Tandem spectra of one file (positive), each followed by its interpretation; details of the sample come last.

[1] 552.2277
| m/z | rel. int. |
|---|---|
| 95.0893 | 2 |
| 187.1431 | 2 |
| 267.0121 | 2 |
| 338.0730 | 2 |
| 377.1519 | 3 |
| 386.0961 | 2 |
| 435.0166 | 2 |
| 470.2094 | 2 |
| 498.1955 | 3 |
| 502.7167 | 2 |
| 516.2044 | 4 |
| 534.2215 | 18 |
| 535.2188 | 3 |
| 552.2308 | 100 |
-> Precursor loses 2 H2O to 516.2044, 3 H2O to 498.1955. It comes off at 223 s.

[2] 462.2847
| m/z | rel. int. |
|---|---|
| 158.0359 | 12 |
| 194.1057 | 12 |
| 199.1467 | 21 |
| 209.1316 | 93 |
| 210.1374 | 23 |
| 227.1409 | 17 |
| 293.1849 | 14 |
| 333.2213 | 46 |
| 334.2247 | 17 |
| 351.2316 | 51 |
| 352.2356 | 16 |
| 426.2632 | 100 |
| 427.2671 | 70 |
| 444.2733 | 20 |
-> Precursor loses H2O to 444.2733, 2 H2O to 426.2632. Fragments: 426.2632 C26H36NO4+, 351.2316 C24H31O2+, 209.1316 C16H17+. Likely formula C26H39NO6 ([M+H]+, ion C26H40NO6+). Class: Steroids and steroid derivatives. Estimated probability 0.72. It comes off at 223 s.

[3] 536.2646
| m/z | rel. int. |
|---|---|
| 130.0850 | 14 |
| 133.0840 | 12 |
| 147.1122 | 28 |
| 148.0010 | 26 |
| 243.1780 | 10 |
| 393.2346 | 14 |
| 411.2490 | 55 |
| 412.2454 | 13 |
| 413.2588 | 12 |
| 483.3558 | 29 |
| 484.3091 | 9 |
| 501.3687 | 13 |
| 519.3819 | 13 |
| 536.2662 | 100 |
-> Tentative composition C26H43NNaO7S+. Another ion of the same compound would help confirm this. It comes off at 223 s.

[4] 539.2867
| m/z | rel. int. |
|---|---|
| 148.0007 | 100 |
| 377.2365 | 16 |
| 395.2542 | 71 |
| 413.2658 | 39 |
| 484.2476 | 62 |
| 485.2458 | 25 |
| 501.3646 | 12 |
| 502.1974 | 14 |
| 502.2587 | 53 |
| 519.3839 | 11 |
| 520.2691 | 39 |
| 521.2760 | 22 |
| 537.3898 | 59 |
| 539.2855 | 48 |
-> Precursor loses H2O to 521.2760, C6H10O5 to 377.2365. It comes off at 226 s.

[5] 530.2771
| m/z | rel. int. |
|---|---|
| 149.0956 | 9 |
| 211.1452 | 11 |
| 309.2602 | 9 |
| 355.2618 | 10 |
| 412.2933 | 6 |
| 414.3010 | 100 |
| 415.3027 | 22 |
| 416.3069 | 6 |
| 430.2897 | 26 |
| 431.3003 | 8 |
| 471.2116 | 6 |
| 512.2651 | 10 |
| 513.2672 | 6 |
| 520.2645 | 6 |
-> Precursor loses H2O to 512.2651. Likely formula C26H43NO8S ([M+H]+, ion C26H44NO8S+). Class: Steroids and steroid derivatives. Estimated probability 0.82. It comes off at 233 s.
Possible structures for C26H43NO8S [M+H]+ (probability): CC(CCC(=O)NCC(=O)O)C1CCC2C3C(O)CC4CC(OS(=O)(=O)O)CCC4(C)C3CCC12C: 10% | glycodeoxycholic acid 3-sulfate, CC(CCC(=O)NCC(=O)O)C1CCC2C3CCC4CC(OS(=O)(=O)O)CCC4(C)C3CC(O)C12C: 5% | none of these: 85%

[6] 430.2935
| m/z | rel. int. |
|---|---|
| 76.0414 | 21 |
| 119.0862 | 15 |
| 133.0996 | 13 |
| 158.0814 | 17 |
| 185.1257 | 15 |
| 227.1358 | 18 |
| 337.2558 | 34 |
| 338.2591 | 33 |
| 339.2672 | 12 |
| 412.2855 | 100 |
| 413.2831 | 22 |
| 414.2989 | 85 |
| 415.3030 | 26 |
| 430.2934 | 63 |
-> Tentative composition C26H40NO4+. It comes off at 249 s.

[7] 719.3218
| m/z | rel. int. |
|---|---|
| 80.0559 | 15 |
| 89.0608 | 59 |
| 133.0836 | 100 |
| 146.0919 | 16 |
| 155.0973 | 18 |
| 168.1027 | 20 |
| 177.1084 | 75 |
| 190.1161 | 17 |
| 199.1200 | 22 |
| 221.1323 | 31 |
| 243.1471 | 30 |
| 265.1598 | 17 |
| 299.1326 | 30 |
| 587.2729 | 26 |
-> Low-mass fragments fit 89.0608 C4H9O2+. It comes off at 260 s.

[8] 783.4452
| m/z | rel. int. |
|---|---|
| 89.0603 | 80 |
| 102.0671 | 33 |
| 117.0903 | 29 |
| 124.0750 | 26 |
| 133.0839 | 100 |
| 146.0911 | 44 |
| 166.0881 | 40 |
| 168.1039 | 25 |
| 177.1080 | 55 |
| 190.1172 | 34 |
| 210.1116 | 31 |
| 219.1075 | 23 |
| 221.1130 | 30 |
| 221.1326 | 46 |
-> Low-mass fragments fit 89.0603 C4H9O2+. It comes off at 261 s.

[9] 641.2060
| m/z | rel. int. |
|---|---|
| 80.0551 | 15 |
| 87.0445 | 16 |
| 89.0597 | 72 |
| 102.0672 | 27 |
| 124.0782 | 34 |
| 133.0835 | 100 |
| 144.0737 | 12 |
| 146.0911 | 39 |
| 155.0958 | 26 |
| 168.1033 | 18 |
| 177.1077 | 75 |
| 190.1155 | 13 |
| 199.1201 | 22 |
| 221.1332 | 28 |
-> Low-mass fragments fit 168.1033 C9H14NO2+, 89.0597 C4H9O2+, 87.0445 C4H7O2+. It comes off at 261 s.

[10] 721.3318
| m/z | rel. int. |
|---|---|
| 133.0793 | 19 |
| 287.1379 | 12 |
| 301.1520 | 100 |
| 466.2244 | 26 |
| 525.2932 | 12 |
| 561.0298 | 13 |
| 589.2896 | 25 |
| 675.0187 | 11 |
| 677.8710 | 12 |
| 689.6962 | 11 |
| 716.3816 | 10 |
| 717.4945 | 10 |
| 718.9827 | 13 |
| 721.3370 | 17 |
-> Precursor loses C5H8O4 to 589.2896. It comes off at 263 s.

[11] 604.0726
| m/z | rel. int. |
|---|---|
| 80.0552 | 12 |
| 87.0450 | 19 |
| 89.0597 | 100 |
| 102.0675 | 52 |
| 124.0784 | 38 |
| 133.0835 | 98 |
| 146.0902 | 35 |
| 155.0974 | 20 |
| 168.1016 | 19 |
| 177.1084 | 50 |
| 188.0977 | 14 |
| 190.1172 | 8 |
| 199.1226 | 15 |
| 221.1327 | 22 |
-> Low-mass fragments fit 89.0597 C4H9O2+, 87.0450 C4H7O2+. It comes off at 265 s.

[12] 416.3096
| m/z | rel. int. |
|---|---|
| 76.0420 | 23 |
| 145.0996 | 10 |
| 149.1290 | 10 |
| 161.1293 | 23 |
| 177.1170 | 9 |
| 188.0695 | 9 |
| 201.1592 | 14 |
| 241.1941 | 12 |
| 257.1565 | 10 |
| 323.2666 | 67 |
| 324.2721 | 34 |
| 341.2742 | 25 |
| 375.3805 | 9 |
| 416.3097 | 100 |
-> No confident match or formula. It comes off at 267 s.

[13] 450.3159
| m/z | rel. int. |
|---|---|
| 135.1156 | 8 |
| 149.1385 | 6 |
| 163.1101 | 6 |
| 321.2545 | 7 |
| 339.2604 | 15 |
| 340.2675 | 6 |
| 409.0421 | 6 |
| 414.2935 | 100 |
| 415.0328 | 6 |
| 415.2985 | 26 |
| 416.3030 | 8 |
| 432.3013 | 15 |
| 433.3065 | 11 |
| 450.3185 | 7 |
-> Precursor loses 2 H2O to 414.2935. Low-mass fragments fit 149.1385 C5H17N4O+. It comes off at 285 s.

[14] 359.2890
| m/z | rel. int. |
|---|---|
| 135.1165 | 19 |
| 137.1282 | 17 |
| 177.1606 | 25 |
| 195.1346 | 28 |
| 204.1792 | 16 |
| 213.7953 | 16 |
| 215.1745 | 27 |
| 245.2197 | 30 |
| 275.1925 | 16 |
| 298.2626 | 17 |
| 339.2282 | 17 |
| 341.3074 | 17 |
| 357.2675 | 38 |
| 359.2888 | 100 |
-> Low-mass fragments fit 135.1165 C10H15+. It comes off at 294 s.

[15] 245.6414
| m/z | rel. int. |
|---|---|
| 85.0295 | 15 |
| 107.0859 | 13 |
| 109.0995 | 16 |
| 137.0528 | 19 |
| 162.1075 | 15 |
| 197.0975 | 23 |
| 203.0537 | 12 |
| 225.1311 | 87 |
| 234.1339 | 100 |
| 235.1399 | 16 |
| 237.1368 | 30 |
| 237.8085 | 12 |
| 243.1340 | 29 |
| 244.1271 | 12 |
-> Unassigned. It comes off at 315 s.

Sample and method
Species: Homo sapiens
Mass spectrometer: impact
Clinical group: healthy
Material: feces
Method: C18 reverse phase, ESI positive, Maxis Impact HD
Extract: ethanol-water (9:1)
Time: day 2
Project: Malawi Legume Study
Accession: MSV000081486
